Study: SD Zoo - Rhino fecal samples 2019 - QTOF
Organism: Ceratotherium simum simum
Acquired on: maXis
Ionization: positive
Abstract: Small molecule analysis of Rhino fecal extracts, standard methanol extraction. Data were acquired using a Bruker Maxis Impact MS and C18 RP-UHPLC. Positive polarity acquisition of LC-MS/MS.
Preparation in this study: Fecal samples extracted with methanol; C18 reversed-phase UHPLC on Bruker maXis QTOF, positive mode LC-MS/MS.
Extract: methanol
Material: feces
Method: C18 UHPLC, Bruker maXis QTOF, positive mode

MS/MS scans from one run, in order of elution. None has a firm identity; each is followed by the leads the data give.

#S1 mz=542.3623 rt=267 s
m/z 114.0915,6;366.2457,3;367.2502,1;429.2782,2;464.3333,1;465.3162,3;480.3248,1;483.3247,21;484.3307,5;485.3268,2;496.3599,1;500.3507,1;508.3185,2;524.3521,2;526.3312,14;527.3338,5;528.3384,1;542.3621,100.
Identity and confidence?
Tentative formulas, best first: C28H52N3O5S+ (84% of fragment height). Fragments with one fitting formula: 114.0915 C6H12NO+.

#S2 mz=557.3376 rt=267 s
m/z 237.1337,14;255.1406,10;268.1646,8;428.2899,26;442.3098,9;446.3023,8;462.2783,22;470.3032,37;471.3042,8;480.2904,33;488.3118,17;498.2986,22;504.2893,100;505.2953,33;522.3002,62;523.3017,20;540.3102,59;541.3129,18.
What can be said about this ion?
Tentative formulas, best first: C27H49N4O6S+ (88% of fragment height). Neutral losses: NH3 to 540.3102, H2O + NH3 to 522.3002.

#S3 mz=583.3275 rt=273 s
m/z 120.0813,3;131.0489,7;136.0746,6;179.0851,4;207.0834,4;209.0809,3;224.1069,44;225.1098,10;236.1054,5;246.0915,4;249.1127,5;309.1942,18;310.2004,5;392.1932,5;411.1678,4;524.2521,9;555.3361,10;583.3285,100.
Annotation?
Likely formula C35H42N4O4 ([M+H]+, ion C35H43N4O4+). Likely class: Carboxylic acids and derivatives. A better scan would help confirm this.
Fragment ions: m/z 583.3285 C35H43N4O4+ precursor; m/z 555.3361 C34H43N4O3+ (loss of CO); m/z 524.2521 C32H34N3O4+ (loss of C3H9N); m/z 309.1942 C17H27NO4+•; m/z 246.0915 C17H12NO+; m/z 224.1069 C15H14NO+; m/z 209.0809 C11H13O4+; m/z 179.0851 C14H11+; m/z 136.0746 C6H8N4+•; m/z 131.0489 C9H7O+; m/z 120.0813 C8H10N+

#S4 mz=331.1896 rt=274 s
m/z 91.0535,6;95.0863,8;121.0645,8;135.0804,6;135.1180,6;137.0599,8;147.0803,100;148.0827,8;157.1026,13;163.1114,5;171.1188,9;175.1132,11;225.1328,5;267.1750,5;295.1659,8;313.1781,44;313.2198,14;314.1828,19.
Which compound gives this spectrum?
Likely formula C20H26O4 ([M+H]+, ion C20H27O4+).

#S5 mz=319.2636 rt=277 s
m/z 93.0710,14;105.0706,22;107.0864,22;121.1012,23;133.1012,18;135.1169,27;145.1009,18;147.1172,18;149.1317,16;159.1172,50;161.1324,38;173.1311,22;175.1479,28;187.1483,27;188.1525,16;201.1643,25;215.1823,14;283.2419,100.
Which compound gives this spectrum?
[M+H]+ of C21H34O2; a weak lead is 3alpha-hydroxy-5alpha-pregnan-20-one, CC(=O)C1CCC2C3CCC4CC(O)CCC4(C)C3CCC12C or something close to it. Likely class: Steroids and steroid derivatives.
Fragment ions: m/z 283.2419 C21H31+ (loss of 2 H2O); m/z 201.1643 C15H21+ (loss of C6H14O2); m/z 187.1483 C14H19+ (loss of C7H16O2); m/z 175.1479 C13H19+ (loss of C8H16O2); m/z 161.1324 C12H17+ (loss of C9H18O2); m/z 159.1172 C12H15+ (loss of C9H20O2); m/z 149.1317 C11H17+ (loss of C10H18O2); m/z 147.1172 C11H15+ (loss of C10H20O2); m/z 145.1009 C11H13+ (loss of C10H22O2); m/z 135.1169 C10H15+ (loss of C11H20O2); m/z 133.1012 C10H13+ (loss of C11H22O2); m/z 121.1012 C9H13+ (loss of C12H22O2); m/z 107.0864 C8H11+; m/z 105.0706 C8H9+
Structure candidates for C21H34O2 [M+H]+, most likely first: 3alpha-hydroxy-5alpha-pregnan-20-one, CC(=O)C1CCC2C3CCC4CC(O)CCC4(C)C3CCC12C (16%); CC(=O)C1CCC2C3CCC4CC(C)(O)CCC4C3CCC12C (6%); CC(=O)C1CCC2C3CCC4(C)CC(O)CCC4C3CCC12C (4%); CC=C1CCC2C3CCC4CC(O)CCC4(C)C3C(O)CC12C (3%); something else (71%)

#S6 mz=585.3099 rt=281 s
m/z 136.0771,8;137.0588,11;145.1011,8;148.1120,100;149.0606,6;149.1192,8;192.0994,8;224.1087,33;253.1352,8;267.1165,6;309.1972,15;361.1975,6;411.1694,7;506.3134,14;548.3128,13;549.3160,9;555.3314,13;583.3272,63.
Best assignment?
Fragments with one fitting formula: 148.1120 C10H14N+, 145.1011 C11H13+.

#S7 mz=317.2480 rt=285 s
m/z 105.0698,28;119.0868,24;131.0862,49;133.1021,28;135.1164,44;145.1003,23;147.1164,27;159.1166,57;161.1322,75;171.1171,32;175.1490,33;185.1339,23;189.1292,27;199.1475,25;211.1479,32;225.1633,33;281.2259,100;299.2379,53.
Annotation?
Tentatively pregnenolone, CC(=O)C1CCC2C3CC=C4CC(O)CCC4(C)C3CCC12C (C21H32O2, [M+H]+). Likely class: Steroids and steroid derivatives.
Fragment ions: m/z 299.2379 C21H31O+ (loss of H2O); m/z 281.2259 C21H29+ (loss of 2 H2O); m/z 199.1475 C15H19+ (loss of C6H14O2); m/z 175.1490 C13H19+ (loss of C8H14O2); m/z 171.1171 C13H15+ (loss of C8H18O2); m/z 161.1322 C12H17+ (loss of C9H16O2); m/z 159.1166 C12H15+ (loss of C9H18O2); m/z 147.1164 C11H15+ (loss of C10H18O2); m/z 145.1003 C11H13+ (loss of C10H20O2); m/z 135.1164 C10H15+ (loss of C11H18O2); m/z 133.1021 C10H13+ (loss of C11H20O2); m/z 131.0862 C10H11+ (loss of C11H22O2); m/z 105.0698 C8H9+
Structure candidates for C21H32O2 [M+H]+, most likely first: pregnenolone, CC(=O)C1CCC2C3CC=C4CC(O)CCC4(C)C3CCC12C (50%); CC(=O)C1CCC2C3CC=C4CCCC(O)C4(C)C3CCC12C (5%); something else (45%)

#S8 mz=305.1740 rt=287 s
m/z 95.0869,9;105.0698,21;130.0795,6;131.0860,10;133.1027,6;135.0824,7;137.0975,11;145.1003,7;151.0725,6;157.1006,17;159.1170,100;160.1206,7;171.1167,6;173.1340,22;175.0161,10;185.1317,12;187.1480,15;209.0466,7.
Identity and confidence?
Best ion formula, uncertain: C18H25O4+.
Fragment ions: m/z 187.1480 C14H19+ (loss of C4H6O4); m/z 185.1317 C14H17+ (loss of C4H8O4); m/z 171.1167 C13H15+ (loss of C5H10O4); m/z 159.1170 C12H15+ (loss of C6H10O4); m/z 157.1006 C12H13+ (loss of C6H12O4); m/z 145.1003 C11H13+ (loss of C7H12O4); m/z 131.0860 C10H11+ (loss of C8H14O4); m/z 105.0698 C8H9+

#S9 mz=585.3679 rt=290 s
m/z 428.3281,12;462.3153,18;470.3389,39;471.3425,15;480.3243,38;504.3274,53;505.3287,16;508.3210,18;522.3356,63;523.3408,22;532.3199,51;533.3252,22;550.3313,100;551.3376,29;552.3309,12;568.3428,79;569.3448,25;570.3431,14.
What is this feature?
Tentative formulas, best first: C30H54N2O7P+ (93% of fragment height). Neutral losses: NH3 to 568.3428, H2O + NH3 to 550.3313.

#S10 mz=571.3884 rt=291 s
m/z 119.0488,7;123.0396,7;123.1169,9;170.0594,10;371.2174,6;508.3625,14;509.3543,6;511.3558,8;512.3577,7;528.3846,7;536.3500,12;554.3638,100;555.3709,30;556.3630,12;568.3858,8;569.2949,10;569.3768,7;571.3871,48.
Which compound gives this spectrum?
Neutral losses: NH3 to 554.3638, H2O + NH3 to 536.3500. Fragments with one fitting formula: 123.1169 C9H15+.

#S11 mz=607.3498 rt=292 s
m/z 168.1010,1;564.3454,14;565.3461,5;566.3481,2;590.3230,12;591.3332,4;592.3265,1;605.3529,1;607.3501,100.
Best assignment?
Neutral losses: NH3 to 590.3230, HNCO to 564.3454.

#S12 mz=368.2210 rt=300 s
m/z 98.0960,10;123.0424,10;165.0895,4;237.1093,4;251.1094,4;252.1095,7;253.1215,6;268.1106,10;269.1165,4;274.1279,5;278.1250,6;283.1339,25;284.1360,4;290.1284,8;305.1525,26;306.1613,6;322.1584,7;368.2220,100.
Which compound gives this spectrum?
Best ion formula, uncertain: C23H30NO3+. A better scan would help confirm this.
Fragment ions: m/z 368.2220 C23H30NO3+ precursor; m/z 306.1613 C21H22O2+•; m/z 305.1525 C21H21O2+ (loss of C2H9NO); m/z 283.1339 C18H19O3+ (loss of C5H11N); m/z 268.1106 C17H16O3+•; m/z 253.1215 C17H17O2+ (loss of C6H13NO); m/z 98.0960 C6H12N+

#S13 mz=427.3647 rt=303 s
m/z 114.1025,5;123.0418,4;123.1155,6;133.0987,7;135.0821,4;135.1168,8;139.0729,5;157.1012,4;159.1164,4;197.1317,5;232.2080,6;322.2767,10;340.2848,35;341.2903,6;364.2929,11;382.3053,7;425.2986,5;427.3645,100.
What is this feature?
Neutral losses: C2H7N to 382.3053. Fragments with one fitting formula: 159.1164 C12H15+, 157.1012 C12H13+, 135.1168 C10H15+, 114.1025 C5H12N3+.

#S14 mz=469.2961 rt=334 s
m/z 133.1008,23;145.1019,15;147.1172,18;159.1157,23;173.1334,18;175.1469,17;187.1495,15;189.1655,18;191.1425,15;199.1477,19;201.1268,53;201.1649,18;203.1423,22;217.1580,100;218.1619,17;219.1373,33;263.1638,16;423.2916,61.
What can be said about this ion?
Best ion formula, uncertain: C29H41O5+.
Fragment ions: m/z 423.2916 C28H39O3+ (loss of CH2O2); m/z 263.1638 C16H23O3+; m/z 219.1373 C14H19O2+; m/z 217.1580 C15H21O+; m/z 203.1423 C14H19O+; m/z 201.1268 C14H17O+; m/z 199.1477 C15H19+; m/z 191.1425 C13H19O+; m/z 173.1334 C13H17+; m/z 147.1172 C11H15+; m/z 145.1019 C11H13+; m/z 133.1008 C10H13+

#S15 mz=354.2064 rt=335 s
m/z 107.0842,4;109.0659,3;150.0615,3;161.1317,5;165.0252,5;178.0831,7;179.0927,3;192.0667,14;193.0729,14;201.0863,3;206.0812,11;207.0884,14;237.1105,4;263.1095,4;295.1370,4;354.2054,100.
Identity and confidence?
Best ion formula, uncertain: C22H28NO3+.
